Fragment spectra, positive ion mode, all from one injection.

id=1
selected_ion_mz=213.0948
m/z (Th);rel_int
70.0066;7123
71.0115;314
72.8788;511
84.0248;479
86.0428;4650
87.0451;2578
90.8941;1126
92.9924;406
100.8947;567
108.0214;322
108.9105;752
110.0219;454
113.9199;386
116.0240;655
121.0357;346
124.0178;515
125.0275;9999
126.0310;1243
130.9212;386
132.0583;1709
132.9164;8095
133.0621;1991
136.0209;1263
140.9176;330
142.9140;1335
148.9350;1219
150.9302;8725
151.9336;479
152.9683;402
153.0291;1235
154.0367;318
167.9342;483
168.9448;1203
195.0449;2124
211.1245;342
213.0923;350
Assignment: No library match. No formula scored well. tR 0.4 min.

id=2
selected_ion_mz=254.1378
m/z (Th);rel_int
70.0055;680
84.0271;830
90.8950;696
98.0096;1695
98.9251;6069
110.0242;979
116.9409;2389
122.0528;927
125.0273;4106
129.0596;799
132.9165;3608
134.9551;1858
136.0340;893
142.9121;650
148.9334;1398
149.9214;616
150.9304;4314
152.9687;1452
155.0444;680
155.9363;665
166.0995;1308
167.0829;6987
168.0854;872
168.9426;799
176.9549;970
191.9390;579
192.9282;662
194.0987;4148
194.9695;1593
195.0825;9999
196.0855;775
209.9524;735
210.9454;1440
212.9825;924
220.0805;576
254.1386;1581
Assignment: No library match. No formula scored well. tR 0.4 min.

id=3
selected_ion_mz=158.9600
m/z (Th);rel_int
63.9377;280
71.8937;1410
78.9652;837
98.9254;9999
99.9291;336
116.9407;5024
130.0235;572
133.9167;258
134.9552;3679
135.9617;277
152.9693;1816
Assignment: Reads as inorganic or metal-containing ion. (p = 0.80). tR 1.5 min.

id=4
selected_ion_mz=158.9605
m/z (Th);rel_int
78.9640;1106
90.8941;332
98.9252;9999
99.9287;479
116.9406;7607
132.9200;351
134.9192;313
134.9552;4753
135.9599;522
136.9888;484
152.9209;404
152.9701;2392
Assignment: Reads as inorganic or metal-containing ion. (p = 0.80). tR 1.9 min.

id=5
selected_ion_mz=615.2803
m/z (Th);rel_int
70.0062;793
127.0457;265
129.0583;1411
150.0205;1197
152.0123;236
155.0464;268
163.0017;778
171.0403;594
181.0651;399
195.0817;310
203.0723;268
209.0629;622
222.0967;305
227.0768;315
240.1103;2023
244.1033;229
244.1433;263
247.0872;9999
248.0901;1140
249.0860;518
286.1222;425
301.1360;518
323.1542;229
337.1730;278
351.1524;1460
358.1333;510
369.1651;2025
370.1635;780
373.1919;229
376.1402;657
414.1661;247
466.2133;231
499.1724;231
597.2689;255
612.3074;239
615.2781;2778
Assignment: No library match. Formula candidates: C32H38F3N4O5+, score 0.09. tR 2.3 min.

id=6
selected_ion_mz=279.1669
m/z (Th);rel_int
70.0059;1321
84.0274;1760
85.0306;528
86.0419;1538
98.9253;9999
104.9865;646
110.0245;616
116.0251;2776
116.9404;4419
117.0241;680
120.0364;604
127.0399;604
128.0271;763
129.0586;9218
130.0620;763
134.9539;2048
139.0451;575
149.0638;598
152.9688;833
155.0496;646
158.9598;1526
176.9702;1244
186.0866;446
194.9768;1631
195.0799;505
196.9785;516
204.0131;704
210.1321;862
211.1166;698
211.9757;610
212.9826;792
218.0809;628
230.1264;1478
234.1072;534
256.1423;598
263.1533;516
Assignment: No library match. No formula scored well. tR 2.6 min.

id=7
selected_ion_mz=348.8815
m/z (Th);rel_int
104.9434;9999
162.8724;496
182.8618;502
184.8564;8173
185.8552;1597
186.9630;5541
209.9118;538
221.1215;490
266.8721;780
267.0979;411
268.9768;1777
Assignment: Reads as inorganic or metal-containing ion. (p = 0.80). tR 6.4 min.

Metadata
Source: Bacteroides vulgatus
Mass spectrometer: impact HD
Preparation in this study: Cultures in diluted BHI, anaerobic, 48 h; extracted with 50% methanol-water; UltiMate 3000 UPLC, Kinetex C18 column (50x2.1 mm, 1.7 um), Maxis Impact Q-TOF, ESI positive mode.
Sample: time: 48 h; setting: anaerobic; extract: 50% methanol-water; medium: diluted BHI; strain: ATCC 8482; treatment: coffee extract
Project: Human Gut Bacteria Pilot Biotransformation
